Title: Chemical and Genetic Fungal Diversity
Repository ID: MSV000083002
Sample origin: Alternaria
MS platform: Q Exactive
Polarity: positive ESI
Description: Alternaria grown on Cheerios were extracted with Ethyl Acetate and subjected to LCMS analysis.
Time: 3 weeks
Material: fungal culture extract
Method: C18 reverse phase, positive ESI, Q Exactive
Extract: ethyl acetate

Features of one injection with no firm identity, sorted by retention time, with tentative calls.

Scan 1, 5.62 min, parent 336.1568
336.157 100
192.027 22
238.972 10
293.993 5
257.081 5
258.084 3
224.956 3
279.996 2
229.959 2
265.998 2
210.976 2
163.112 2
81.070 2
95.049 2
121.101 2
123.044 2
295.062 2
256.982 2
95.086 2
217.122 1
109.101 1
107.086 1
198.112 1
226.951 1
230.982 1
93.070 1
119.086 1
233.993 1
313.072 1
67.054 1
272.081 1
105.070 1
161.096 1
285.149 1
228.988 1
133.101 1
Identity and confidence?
The ion is C19H23NNaO3+. This ion alone may not settle the call.

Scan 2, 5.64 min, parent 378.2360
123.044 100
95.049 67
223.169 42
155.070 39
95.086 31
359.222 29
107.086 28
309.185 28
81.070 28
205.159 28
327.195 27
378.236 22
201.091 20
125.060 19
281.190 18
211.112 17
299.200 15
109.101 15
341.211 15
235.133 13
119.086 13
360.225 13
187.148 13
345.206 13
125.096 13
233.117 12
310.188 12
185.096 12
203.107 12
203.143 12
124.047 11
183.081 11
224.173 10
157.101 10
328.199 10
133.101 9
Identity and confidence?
By mass alone: 157.101 C12H13+, 155.070 C8H11O3+, 133.101 C10H13+, 125.096 C8H13O+, 125.060 C7H9O2+, 123.044 C7H7O2+, 119.086 C9H11+, 109.101 C8H13+, 107.086 C8H11+, 95.086 C7H11+, 95.049 C6H7O+, 81.070 C6H9+. No formula scored well. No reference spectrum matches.

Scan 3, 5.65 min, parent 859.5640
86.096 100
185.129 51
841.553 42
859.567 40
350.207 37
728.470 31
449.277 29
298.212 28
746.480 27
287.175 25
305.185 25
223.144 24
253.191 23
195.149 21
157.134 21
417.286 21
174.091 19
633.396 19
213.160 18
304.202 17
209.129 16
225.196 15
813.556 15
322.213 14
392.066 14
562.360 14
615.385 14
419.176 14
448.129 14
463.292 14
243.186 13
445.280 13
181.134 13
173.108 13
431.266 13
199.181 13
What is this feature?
Losses from the precursor: H2O to 841.553. By mass alone: 173.108 C11H13N2+, 157.134 C8H17N2O+, 86.096 C5H12N+. No formula scored well. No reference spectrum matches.

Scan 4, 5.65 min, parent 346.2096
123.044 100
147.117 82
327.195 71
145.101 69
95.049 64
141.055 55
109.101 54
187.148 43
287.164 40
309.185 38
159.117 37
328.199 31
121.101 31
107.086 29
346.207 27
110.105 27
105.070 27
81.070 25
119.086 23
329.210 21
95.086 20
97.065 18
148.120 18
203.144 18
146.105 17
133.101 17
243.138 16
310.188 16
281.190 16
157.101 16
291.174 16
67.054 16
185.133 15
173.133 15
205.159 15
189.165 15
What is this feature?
Best ion formula, uncertain: C21H29O4+. What was isolated is the M+1 isotope of that ion. Confidence 0.78.

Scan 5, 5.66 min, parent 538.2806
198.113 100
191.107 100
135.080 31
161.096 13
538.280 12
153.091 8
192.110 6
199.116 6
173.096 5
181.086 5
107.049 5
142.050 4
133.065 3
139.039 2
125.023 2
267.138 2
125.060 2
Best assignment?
Formula candidates: C31H40NO7+ (score 0.67, explains 87%). Assuming C31H40NO7+: peaks explained: 198.113 C10H16NO3+, 191.107 C12H15O2+, 181.086 C10H13O3+, 173.096 C12H13O+, 161.096 C11H13O+, 153.091 C9H13O2+, 135.080 C9H11O+, 107.049 C7H7O+. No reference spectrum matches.

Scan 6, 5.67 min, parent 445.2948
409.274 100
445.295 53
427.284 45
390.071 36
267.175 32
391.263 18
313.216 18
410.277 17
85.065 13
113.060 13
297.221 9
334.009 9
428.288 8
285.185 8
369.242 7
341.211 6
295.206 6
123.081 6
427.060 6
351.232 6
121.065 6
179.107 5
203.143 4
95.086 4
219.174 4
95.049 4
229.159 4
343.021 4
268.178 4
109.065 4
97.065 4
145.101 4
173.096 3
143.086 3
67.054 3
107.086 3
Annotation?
Likely formula C27H40O5 ([M+H]+, ion C27H41O5+). Confidence 0.89.
Fragment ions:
- 85.065 C5H9O+
- 95.049 C6H7O+
- 95.086 C7H11+
- 113.060 C6H9O2+
- 121.065 C8H9O+
- 123.081 C8H11O+
- 179.107 C11H15O2+
- 203.143 C14H19O+
- 219.174 C15H23O+
- 229.159 C16H21O+
- 267.175 C19H23O+
- 285.185 C19H25O2+
- 295.206 C21H27O+
- 297.221 C21H29O+
- 313.216 C21H29O2+
- 341.211 C22H29O3+
- 351.232 C24H31O2+ (C3H10O3 lost)
- 369.242 C24H33O3+ (C3H8O2 lost)
- 391.263 C27H35O2+ (3 H2O lost)
- 409.274 C27H37O3+ (2 H2O lost)
- 427.284 C27H39O4+ (H2O lost)
- 445.295 C27H41O5+ (precursor)

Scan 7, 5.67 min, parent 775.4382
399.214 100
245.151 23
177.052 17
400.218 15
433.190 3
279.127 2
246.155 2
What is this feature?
Likely formula C22H32O5 ([2M+Na]+, ion C44H64NaO10+). Class: Prenol lipids. This ion alone may not settle the call. Confidence 0.82.
Fragment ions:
- 177.052 C8H10NaO3+
- 245.151 C14H22NaO2+
- 399.214 C22H32NaO5+

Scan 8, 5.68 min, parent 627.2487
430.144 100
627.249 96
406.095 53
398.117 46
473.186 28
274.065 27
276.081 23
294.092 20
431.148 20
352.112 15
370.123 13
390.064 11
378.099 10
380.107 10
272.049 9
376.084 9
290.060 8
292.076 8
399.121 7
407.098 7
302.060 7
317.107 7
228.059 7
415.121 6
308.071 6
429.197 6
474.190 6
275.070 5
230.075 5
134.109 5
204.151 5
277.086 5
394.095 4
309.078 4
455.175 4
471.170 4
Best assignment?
Formula candidates: C39H35N2O6+ (score 0.15, explains 94%). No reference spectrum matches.

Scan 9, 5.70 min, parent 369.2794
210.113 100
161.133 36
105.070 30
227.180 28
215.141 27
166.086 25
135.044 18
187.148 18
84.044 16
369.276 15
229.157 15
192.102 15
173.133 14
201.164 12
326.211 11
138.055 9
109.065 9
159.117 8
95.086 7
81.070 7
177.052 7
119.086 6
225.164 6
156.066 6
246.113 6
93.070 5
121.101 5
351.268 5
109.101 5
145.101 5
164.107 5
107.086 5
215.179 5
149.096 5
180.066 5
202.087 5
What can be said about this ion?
The ion is C25H37O2+.

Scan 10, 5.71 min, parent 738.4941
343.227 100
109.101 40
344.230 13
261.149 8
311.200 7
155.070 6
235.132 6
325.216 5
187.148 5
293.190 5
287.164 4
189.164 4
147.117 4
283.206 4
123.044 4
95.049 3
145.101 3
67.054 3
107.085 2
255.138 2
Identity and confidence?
Best ion formula, uncertain: C44H68NO8+. This ion alone may not settle the call. Confidence 0.67.
Fragment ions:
- 109.101 C8H13+
- 155.070 C8H11O3+
- 187.148 C14H19+
- 235.132 C14H19O3+
- 261.149 C16H21O3+
- 287.164 C18H23O3+
- 293.190 C21H25O+
- 311.200 C21H27O2+
- 325.216 C22H29O2+
- 343.227 C22H31O3+

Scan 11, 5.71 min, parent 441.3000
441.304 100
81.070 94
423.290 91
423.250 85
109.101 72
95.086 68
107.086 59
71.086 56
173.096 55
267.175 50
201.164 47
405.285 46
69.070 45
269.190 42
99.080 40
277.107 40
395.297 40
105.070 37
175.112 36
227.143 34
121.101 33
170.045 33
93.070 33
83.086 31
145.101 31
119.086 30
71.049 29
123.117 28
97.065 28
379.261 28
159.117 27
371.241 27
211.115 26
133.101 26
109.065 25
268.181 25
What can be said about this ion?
Losses from the precursor: H2O to 423.290. By mass alone: 170.045 C7H8NO4+, 159.117 C12H15+, 145.101 C11H13+, 133.101 C10H13+, 123.117 C9H15+, 119.086 C9H11+, 109.101 C8H13+, 109.065 C7H9O+, 107.086 C8H11+, 105.070 C8H9+, 99.080 C6H11O+, 97.065 C6H9O+, 95.086 C7H11+, 93.070 C7H9+, 83.086 C6H11+, 81.070 C6H9+, 71.086 C5H11+, 71.049 C4H7O+, 69.070 C5H9+. No formula scored well. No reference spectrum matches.

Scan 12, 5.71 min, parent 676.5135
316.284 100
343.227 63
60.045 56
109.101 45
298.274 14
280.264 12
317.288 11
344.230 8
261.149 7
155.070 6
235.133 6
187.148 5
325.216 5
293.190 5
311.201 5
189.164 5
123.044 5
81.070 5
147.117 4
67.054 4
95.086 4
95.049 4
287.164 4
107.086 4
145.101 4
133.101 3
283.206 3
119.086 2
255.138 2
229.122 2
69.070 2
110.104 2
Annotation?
Formula candidates: C40H70NO7+ (score 0.54, explains 92%). If right, neutral C40H69NO7, [M+H]+. Assuming C40H70NO7+: peaks explained: 343.227 C22H31O3+, 325.216 C22H29O2+, 316.284 C18H38NO3+, 311.201 C21H27O2+, 298.274 C18H36NO2+, 293.190 C21H25O+, 287.164 C18H23O3+, 280.264 C18H34NO+, 261.149 C16H21O3+, 235.133 C14H19O3+, 189.164 C14H21+, 187.148 C14H19+, 155.070 C8H11O3+, 147.117 C11H15+, 123.044 C7H7O2+, 109.101 C8H13+, 95.086 C7H11+, 95.049 C6H7O+, 81.070 C6H9+, 67.054 C5H7+, 60.045 C2H6NO+. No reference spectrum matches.

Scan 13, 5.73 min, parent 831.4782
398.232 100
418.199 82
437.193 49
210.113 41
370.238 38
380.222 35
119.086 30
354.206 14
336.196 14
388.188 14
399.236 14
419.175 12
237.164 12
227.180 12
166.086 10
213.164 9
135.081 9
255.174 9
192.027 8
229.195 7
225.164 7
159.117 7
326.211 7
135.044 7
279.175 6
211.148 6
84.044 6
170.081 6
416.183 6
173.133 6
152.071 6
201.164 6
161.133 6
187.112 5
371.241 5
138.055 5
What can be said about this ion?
Best ion formula, uncertain: C48H67N2O10+. Confidence 0.60.
Fragment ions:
- 84.044 C4H6NO+
- 119.086 C9H11+
- 135.044 C8H7O2+
- 135.081 C9H11O+
- 138.055 C7H8NO2+
- 152.071 C8H10NO2+
- 159.117 C12H15+
- 161.133 C12H17+
- 166.086 C9H12NO2+
- 170.081 C8H12NO3+
- 173.133 C13H17+
- 187.112 C13H15O+
- 201.164 C15H21+
- 210.113 C11H16NO3+
- 211.148 C16H19+
- 213.164 C16H21+
- 225.164 C17H21+
- 227.180 C17H23+
- 229.195 C17H25+
- 237.164 C18H21+
- 255.174 C18H23O+
- 279.175 C20H23O+
- 326.211 C21H28NO2+
- 336.196 C22H26NO2+
- 354.206 C22H28NO3+
- 370.238 C23H32NO3+
- 380.222 C24H30NO3+
- 388.188 C22H28O6+•
- 398.232 C24H32NO4+
- 418.199 C23H30O7+•
- 419.175 C28H23N2O2+
- 437.193 C21H29N2O8+

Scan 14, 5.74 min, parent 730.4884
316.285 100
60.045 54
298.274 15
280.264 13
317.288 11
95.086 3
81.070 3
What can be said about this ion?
Formula candidates: C42H68NO9+ (score 0.68, explains 88%). If right, neutral C42H67NO9, [M+H]+. Assuming C42H68NO9+: peaks explained: 316.285 C18H38NO3+, 298.274 C18H36NO2+, 280.264 C18H34NO+, 60.045 C2H6NO+. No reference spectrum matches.

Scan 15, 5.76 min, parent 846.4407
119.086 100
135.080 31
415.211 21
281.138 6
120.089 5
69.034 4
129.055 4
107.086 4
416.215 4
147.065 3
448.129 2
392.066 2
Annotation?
Tentatively Dimethyldibenzylidene sorbitol, Cc1ccc(C2OC3COC(c4ccc(C)c(C)c4)OC3C(C(O)CO)O2)cc1C or a related isomer (C24H30O6, [2M+NH4]+). This ion alone may not settle the call. Confidence 0.57.
Fragment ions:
- 119.086 C9H11+
- 135.080 C9H11O+
- 281.138 C15H21O5+
- 415.211 C24H31O6+

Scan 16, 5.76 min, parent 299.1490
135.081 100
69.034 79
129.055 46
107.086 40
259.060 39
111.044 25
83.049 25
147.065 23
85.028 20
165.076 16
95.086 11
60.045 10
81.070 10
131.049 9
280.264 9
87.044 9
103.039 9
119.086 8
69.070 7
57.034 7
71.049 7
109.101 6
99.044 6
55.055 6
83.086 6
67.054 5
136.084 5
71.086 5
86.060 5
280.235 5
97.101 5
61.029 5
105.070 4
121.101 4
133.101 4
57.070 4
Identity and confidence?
Best ion formula, uncertain: C15H23O6+. This ion alone may not settle the call. Confidence 0.88.
Fragment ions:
- 55.055 C4H7+
- 57.034 C3H5O+
- 61.029 C2H5O2+
- 67.054 C5H7+
- 69.034 C4H5O+
- 69.070 C5H9+
- 71.049 C4H7O+
- 71.086 C5H11+
- 81.070 C6H9+
- 83.049 C5H7O+
- 83.086 C6H11+
- 85.028 C4H5O2+
- 87.044 C4H7O2+
- 95.086 C7H11+
- 97.101 C7H13+
- 99.044 C5H7O2+
- 103.039 C4H7O3+
- 105.070 C8H9+
- 107.086 C8H11+
- 109.101 C8H13+
- 111.044 C6H7O2+
- 119.086 C9H11+
- 129.055 C6H9O3+
- 131.049 C9H7O+
- 133.101 C10H13+
- 135.081 C9H11O+
- 147.065 C6H11O4+
- 165.076 C6H13O5+
